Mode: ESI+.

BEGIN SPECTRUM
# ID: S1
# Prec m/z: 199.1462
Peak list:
> (86.096;1)
> (100.079;1)
> (122.061;1)
> (122.086;5)
> (129.108;1)
> (137.109;10) = C8H13N2+ loss of C2H6O2
> (138.080;3)
> (138.112;3)
> (143.122;1)
> (151.124;11) = C9H15N2+ loss of CH4O2
> (152.127;2)
> (153.144;1)
> (154.127;4)
> (166.092;1)
> (170.088;2)
> (171.158;1)
> (174.999;1)
> (175.185;1)
> (180.125;1)
> (181.136;27) = C10H17N2O+ loss of H2O
> (182.137;3)
> (199.146;100) = C10H19N2O2+ precursor
END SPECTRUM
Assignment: Best ion formula, uncertain: C10H19N2O2+. Retention 1.6 min.

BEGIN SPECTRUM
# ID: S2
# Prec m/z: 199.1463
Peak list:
> (84.080;4) = C5H10N+
> (109.078;1) = C6H9N2+ loss of C4H10O2
> (110.073;1)
> (121.078;2) = C7H9N2+ loss of C3H10O2
> (122.085;6)
> (137.108;19) = C8H13N2+ loss of C2H6O2
> (138.081;3)
> (138.111;3)
> (139.124;1) = C8H15N2+ loss of C2H4O2
> (151.093;1)
> (151.125;13) = C9H15N2+ loss of CH4O2
> (152.128;5)
> (153.140;3) = C9H17N2+ loss of CH2O2
> (154.124;2) = C9H16NO+ loss of CH3NO
> (173.988;1)
> (177.130;1)
> (180.118;3)
> (181.135;25) = C10H17N2O+ loss of H2O
> (182.137;4)
> (183.067;1)
> (191.118;1)
> (199.146;100) = C10H19N2O2+ precursor
END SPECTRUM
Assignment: Best ion formula, uncertain: C10H19N2O2+. Retention 1.7 min.

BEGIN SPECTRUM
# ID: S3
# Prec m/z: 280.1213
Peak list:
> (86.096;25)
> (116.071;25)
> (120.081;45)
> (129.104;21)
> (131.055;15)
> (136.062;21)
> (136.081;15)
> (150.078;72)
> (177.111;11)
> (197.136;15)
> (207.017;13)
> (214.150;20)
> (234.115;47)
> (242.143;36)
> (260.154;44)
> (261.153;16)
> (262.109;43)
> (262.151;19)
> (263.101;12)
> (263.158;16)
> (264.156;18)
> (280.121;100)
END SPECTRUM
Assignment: Best ion formula, uncertain: C14H18NO5+. A better scan would help confirm this. Retention 1.7 min.

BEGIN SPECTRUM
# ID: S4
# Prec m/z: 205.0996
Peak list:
> (115.057;2)
> (118.067;8) = C8H8N+ from *c1c[nH]c2ccccc12
> (120.083;4)
> (132.083;2)
> (143.073;5)
> (144.082;8) = C10H10N+ loss of CH3NO2
> (146.061;26) = C9H8NO+ loss of C2H5NO
> (147.067;3)
> (159.095;4)
> (170.063;6) = C11H8NO+ loss of H2O + NH3
> (188.072;100) = C11H10NO2+ loss of NH3
> (189.075;5)
> (190.078;2)
> (205.099;26) = C11H13N2O2+ precursor
END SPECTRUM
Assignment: Likely Tryptophan, NC(Cc1c[nH]c2ccccc12)C(=O)O (C11H12N2O2, [M+H]+). Retention 1.7 min.
Chance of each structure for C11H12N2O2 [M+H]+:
  82% Tryptophan, NC(Cc1c[nH]c2ccccc12)C(=O)O
  18% something else

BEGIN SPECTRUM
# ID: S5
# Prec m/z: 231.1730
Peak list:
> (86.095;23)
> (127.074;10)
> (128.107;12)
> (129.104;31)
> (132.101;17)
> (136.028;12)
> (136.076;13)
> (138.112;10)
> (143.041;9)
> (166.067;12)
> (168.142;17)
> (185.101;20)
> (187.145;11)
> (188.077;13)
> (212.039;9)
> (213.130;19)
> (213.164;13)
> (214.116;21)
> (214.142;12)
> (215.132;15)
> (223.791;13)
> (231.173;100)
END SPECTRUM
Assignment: The ion is C11H23N2O3+. A better scan would help confirm this. Retention 1.7 min.

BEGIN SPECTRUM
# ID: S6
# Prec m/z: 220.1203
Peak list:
> (83.048;1) = C5H7O+
> (84.081;1) = C5H10N+
> (87.082;1) = C5H11O+
> (90.055;18) = C3H8NO2+
> (98.022;1)
> (103.075;1) = C5H11O2+ from *C(O)C(C)(C)CO
> (116.035;3) = C4H6NO3+ from *C(=O)NCCC(=O)O
> (124.076;2) = C7H10NO+ loss of C2H8O4
> (126.059;1)
> (129.105;2)
> (138.054;1) = C7H8NO2+ loss of C2H10O3
> (142.087;2) = C7H12NO2+ loss of C2H6O3
> (143.089;1)
> (160.100;1)
> (166.088;1) = C9H12NO2+ loss of 3 H2O
> (173.131;1)
> (174.114;1) = C8H16NO3+ loss of CH2O2
> (184.097;4) = C9H14NO3+ loss of 2 H2O
> (185.102;1)
> (202.109;11) = C9H16NO4+ loss of H2O
> (203.114;1)
> (220.120;100) = C9H18NO5+ precursor
END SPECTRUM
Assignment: Likely pantothenic acid, CC(C)(CO)C(O)C(=O)NCCC(=O)O (C9H17NO5, [M+H]+). Retention 1.7 min.
Chance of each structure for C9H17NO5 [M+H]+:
  82% pantothenic acid, CC(C)(CO)C(O)C(=O)NCCC(=O)O
  18% something else

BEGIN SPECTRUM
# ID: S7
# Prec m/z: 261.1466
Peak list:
> (84.045;16) = C4H6NO+
> (86.097;49) = C5H12N+
> (128.071;13) = C6H10NO2+
> (129.103;13) = C6H13N2O+
> (132.064;13)
> (132.103;26) = C6H14NO2+
> (140.107;17) = C8H14NO+
> (143.122;24)
> (171.113;33) = C8H15N2O2+ loss of C3H6O3
> (196.133;14)
> (197.131;32) = C10H17N2O2+ loss of CH2O2 + H2O
> (208.098;33) = C11H14NO3+ loss of 2 H2O + NH3
> (214.146;52)
> (215.143;25)
> (225.121;15)
> (242.153;15)
> (243.136;50) = C11H19N2O4+ loss of H2O
> (244.120;70) = C11H18NO5+ loss of NH3
> (245.129;24)
> (246.139;18)
> (251.158;24)
> (261.146;100) = C11H21N2O5+ precursor
END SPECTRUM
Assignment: Ion C11H21N2O5+, likely [M+H]+ of C11H20N2O5; structure open. Retention 1.7 min.
Chance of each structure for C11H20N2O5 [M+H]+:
  13% gamma-Glu-Ile, CCC(C)C(NC(=O)CCC(N)C(=O)O)C(=O)O
  12% 2-[[(4S)-4-amino-4-carboxybutanoyl]amino]hexanoic acid, CCCCC(NC(=O)CCC(N)C(=O)O)C(=O)O
  8% gamma-Glutamylleucine, CC(C)CC(NC(=O)CCC(N)C(=O)O)C(=O)O
  6% Glu-Leu, CC(C)CC(NC(=O)C(N)CCC(=O)O)C(=O)O
  61% something else

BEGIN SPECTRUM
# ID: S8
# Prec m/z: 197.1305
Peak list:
> (84.079;3) = C5H10N+
> (89.039;2) = C7H5+
> (120.084;7)
> (122.065;2)
> (122.086;3)
> (129.102;3) = C6H13N2O+ loss of C4H4O
> (130.088;2) = C6H12NO2+ loss of C4H5N
> (136.099;3)
> (137.110;8) = C8H13N2+ loss of C2H4O2
> (145.989;2)
> (147.114;4) = C6H15N2O2+ loss of C4H2
> (150.057;8)
> (151.057;3)
> (151.123;10) = C9H15N2+ loss of CH2O2
> (152.129;3)
> (153.104;3) = C8H13N2O+ loss of C2H4O
> (172.067;2)
> (173.989;4)
> (179.121;45) = C10H15N2O+ loss of H2O
> (180.115;6)
> (181.136;7)
> (197.131;100) = C10H17N2O2+ precursor
END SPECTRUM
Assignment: Ion C10H17N2O2+, likely [M+H]+ of C10H16N2O2; structure open. A better scan would help confirm this. Retention 1.7 min.

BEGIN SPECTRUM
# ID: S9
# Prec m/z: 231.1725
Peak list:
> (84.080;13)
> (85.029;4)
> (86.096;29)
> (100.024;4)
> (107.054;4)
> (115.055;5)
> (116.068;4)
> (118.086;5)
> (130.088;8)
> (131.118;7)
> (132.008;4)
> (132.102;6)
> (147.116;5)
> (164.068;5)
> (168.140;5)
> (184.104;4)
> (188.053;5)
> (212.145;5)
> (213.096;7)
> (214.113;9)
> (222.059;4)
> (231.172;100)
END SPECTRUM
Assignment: Best ion formula, uncertain: C11H23N2O3+. Retention 1.7 min.

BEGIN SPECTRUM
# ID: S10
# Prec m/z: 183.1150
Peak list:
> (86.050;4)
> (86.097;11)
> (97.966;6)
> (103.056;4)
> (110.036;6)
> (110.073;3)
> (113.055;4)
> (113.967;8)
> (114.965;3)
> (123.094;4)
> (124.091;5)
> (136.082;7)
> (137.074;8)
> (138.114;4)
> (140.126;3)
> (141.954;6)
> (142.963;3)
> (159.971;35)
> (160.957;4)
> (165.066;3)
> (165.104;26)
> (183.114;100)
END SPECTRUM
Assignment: Best ion formula, uncertain: C9H15N2O2+. A better scan would help confirm this. Retention 1.7 min.

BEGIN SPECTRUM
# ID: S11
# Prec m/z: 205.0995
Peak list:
> (118.066;6) = C8H8N+ from *c1c[nH]c2ccccc12
> (132.082;4)
> (144.082;7) = C10H10N+ loss of CH3NO2
> (146.062;23) = C9H8NO+ loss of C2H5NO
> (147.064;2)
> (159.093;5) = C10H11N2+ tryptophan immonium
> (170.062;2)
> (188.072;100) = C11H10NO2+ loss of NH3
> (189.076;10)
> (205.100;27) = C11H13N2O2+ precursor
END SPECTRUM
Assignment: Likely Tryptophan, NC(Cc1c[nH]c2ccccc12)C(=O)O (C11H12N2O2, [M+H]+). Likely class: Indoles and derivatives. Retention 1.7 min.
Chance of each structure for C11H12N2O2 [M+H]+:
  84% Tryptophan, NC(Cc1c[nH]c2ccccc12)C(=O)O
  16% something else

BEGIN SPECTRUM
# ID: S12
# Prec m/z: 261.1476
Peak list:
> (84.043;13) = C4H6NO+
> (84.081;15) = C5H10N+
> (86.097;20) = C5H12N+
> (120.082;9) = C8H10N+
> (125.108;9) = C7H13N2+
> (129.105;15)
> (130.087;9) = C6H12NO2+
> (132.069;16)
> (132.104;26) = C6H14NO2+
> (136.077;10) = C8H10NO+
> (140.071;19) = C7H10NO2+
> (171.112;10) = C8H15N2O2+ loss of C3H6O3
> (196.131;10)
> (197.133;10)
> (198.113;16) = C10H16NO3+ loss of CH5NO2
> (214.148;39)
> (215.145;12)
> (243.137;19) = C11H19N2O4+ loss of H2O
> (244.123;22)
> (251.156;9)
> (253.167;9)
> (261.146;100) = C11H21N2O5+ precursor
END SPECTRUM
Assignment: The ion is C11H21N2O5+. A better scan would help confirm this. Retention 1.7 min.

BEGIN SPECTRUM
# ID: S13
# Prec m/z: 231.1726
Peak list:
> (84.045;6) = C4H6NO+
> (86.097;36) = C5H12N+
> (87.046;8) = C4H7O2+
> (110.071;6)
> (114.091;9) = C6H12NO+
> (117.073;6)
> (124.078;6)
> (129.103;14) = C6H13N2O+
> (131.120;8) = C6H15N2O+
> (151.135;6)
> (172.103;7)
> (184.100;8)
> (185.131;12) = C9H17N2O2+ loss of C2H6O
> (185.167;8) = C10H21N2O+ loss of CH2O2
> (186.116;17) = C9H16NO3+ loss of C2H7N
> (195.102;10)
> (212.121;7)
> (213.098;18)
> (214.106;13)
> (215.123;27)
> (215.148;10)
> (231.173;100) = C11H23N2O3+ precursor
END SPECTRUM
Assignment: Ion C11H23N2O3+, likely [M+H]+ of C11H22N2O3; structure open. Likely class: Carboxylic acids and derivatives. A better scan would help confirm this. Retention 1.7 min.
Chance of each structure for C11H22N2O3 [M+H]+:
  19% CCCCNCC(=O)NC(C(=O)O)C(C)C
  8% Leucylvaline, CC(C)CC(N)C(=O)NC(C(=O)O)C(C)C
  3% H-Ile-Val-OH, CCC(C)C(N)C(=O)NC(C(=O)O)C(C)C
  70% something else

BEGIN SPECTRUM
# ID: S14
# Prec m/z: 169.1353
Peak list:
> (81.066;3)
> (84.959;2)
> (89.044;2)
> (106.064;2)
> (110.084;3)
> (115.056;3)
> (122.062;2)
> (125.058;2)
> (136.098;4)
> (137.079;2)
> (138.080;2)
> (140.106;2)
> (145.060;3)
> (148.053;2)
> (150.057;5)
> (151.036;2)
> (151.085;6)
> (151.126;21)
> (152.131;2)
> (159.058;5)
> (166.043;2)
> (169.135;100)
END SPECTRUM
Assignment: Best ion formula, uncertain: C9H17N2O+. This ion alone may not settle the call. Retention 1.7 min.

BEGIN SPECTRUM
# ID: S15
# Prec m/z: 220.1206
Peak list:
> (85.065;2) = C5H9O+
> (86.096;1) = C5H12N+
> (90.055;15) = C3H8NO2+
> (98.024;3) = C4H4NO2+
> (103.078;3) = C5H11O2+ from *C(O)C(C)(C)CO
> (116.036;4) = C4H6NO3+ from *C(=O)NCCC(=O)O
> (121.072;1)
> (124.077;4) = C7H10NO+ loss of C2H8O4
> (131.068;1)
> (142.087;2) = C7H12NO2+ loss of C2H6O3
> (160.099;1) = C7H14NO3+ from *CNC(=O)C(O)C(C)(C)CO
> (164.083;1)
> (166.088;1) = C9H12NO2+ loss of 3 H2O
> (173.128;1)
> (174.059;1)
> (174.116;1)
> (175.088;1)
> (176.095;1)
> (184.098;8) = C9H14NO3+ loss of 2 H2O
> (202.109;16) = C9H16NO4+ loss of H2O
> (203.119;1)
> (220.120;100) = C9H18NO5+ precursor
END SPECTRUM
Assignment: Likely pantothenic acid, CC(C)(CO)C(O)C(=O)NCCC(=O)O (C9H17NO5, [M+H]+). Retention 1.7 min.
Chance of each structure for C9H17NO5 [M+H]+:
  82% pantothenic acid, CC(C)(CO)C(O)C(=O)NCCC(=O)O
  18% something else

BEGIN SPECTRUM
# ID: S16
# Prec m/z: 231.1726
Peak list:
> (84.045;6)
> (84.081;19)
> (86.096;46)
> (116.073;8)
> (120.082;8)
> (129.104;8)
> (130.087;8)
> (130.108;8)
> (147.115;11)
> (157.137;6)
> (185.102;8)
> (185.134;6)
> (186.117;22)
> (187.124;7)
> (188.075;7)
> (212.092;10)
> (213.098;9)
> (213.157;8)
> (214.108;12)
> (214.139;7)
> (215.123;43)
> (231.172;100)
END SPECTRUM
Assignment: Best ion formula, uncertain: C11H23N2O3+. A better scan would help confirm this. Retention 1.7 min.

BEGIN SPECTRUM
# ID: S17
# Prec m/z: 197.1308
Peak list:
> (84.079;2)
> (110.073;2)
> (131.068;2)
> (134.097;2) = C9H12N+ loss of CH5NO2
> (137.109;25) = C8H13N2+ loss of C2H4O2
> (150.059;15)
> (151.071;2)
> (151.088;2) = C8H11N2O+ loss of C2H6O
> (151.131;2)
> (155.968;2)
> (156.107;2)
> (161.078;2)
> (163.057;2)
> (172.997;2)
> (175.115;2)
> (179.074;2)
> (179.121;18) = C10H15N2O+ loss of H2O
> (180.055;2)
> (180.129;3)
> (181.093;3)
> (181.137;5)
> (197.130;100) = C10H17N2O2+ precursor
END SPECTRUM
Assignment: Ion C10H17N2O2+, likely [M+H]+ of C10H16N2O2; structure open. A better scan would help confirm this. Retention 1.7 min.

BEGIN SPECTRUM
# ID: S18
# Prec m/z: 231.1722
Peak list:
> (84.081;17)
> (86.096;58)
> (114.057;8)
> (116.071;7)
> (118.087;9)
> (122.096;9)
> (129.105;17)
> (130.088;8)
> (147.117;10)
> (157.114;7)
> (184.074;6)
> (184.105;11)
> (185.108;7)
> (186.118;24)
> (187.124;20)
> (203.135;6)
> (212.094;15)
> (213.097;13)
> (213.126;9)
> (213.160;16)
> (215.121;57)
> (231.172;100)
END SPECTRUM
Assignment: The ion is C11H23N2O3+. A better scan would help confirm this. Retention 1.8 min.

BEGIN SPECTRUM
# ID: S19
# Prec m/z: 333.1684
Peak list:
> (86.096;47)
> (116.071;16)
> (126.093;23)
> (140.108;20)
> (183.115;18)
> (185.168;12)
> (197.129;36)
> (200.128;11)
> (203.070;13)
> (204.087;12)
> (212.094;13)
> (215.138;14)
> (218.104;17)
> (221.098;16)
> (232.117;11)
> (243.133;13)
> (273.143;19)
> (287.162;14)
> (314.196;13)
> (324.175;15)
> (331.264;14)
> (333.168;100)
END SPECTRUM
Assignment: Precursor loses CH2O2 to 287.162. By mass alone: 116.071 C5H10NO2+, 86.096 C5H12N+. Often a marker: 86.096 (leucine or isoleucine immonium); isomers are possible. Ranked ion formulas (unconfirmed): C14H25N2O7+ (score 0.39, explains 77%). Retention 1.8 min.

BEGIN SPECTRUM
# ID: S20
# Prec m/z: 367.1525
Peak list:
> (118.066;18) = C8H8N+
> (120.082;19) = C8H10N+
> (129.104;23) = C6H13N2O+
> (136.077;20) = C8H10NO+
> (144.083;13) = C10H10N+
> (146.060;32) = C9H8NO+
> (156.080;18) = C11H10N+
> (188.073;80) = C11H10NO2+
> (203.108;22) = C13H15O2+
> (218.069;16) = C8H12NO6+
> (220.086;14)
> (223.158;14)
> (229.099;62) = C13H13N2O2+
> (230.110;13)
> (240.059;20)
> (276.126;23) = C15H18NO4+ loss of C2H5NO3
> (331.133;19) = C17H19N2O5+ loss of 2 H2O
> (332.114;18) = C17H18NO6+ loss of H2O + NH3
> (349.141;100) = C17H21N2O6+ loss of H2O
> (350.142;26)
> (365.196;24)
> (367.154;78) = C17H23N2O7+ precursor
END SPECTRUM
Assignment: Best ion formula, uncertain: C17H23N2O7+. A better scan would help confirm this. Retention 1.8 min.
Chance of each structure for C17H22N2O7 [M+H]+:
  30% 1-beta-D-Glucopyranosyl-L-tryptophan, NC(Cc1cn(C2OC(CO)C(O)C(O)C2O)c2ccccc12)C(=O)O
  70% something else

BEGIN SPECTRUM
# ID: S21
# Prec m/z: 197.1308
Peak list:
> (86.098;1)
> (120.080;3) = C8H10N+ loss of C2H7NO2
> (135.096;2)
> (137.071;6) = C7H9N2O+ loss of C3H8O
> (137.108;13) = C8H13N2+ loss of C2H4O2
> (138.110;2)
> (150.057;13)
> (151.086;2)
> (151.127;3)
> (153.100;2)
> (167.089;1)
> (179.121;65) = C10H15N2O+ loss of H2O
> (180.122;8)
> (181.140;2)
> (197.131;100) = C10H17N2O2+ precursor
END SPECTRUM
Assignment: Ion C10H17N2O2+, likely [M+H]+ of C10H16N2O2; structure open. A better scan would help confirm this. Retention 1.8 min.

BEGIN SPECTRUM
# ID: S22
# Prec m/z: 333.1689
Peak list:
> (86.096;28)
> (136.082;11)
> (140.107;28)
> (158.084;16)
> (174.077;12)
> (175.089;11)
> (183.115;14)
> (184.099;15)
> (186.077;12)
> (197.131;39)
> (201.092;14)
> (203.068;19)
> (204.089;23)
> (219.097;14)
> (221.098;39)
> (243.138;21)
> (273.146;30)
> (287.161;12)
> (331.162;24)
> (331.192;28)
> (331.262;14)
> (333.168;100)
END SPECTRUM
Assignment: Precursor loses CH2O2 to 287.161, C2H4O2 to 273.146. By mass alone: 86.096 C5H12N+. Often a marker: 86.096 (leucine or isoleucine immonium); isomers are possible. Ranked ion formulas (unconfirmed): C14H25N2O7+ (score 0.11, explains 77%). Retention 1.8 min.

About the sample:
Source: Mus musculus
Mass spectrometer: maXis
Study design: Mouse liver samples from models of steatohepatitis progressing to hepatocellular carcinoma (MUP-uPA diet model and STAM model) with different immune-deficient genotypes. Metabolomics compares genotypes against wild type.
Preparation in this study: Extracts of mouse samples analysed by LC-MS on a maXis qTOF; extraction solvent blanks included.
Model: MUP-uPA
Genotype: Cd8a knockout
Study: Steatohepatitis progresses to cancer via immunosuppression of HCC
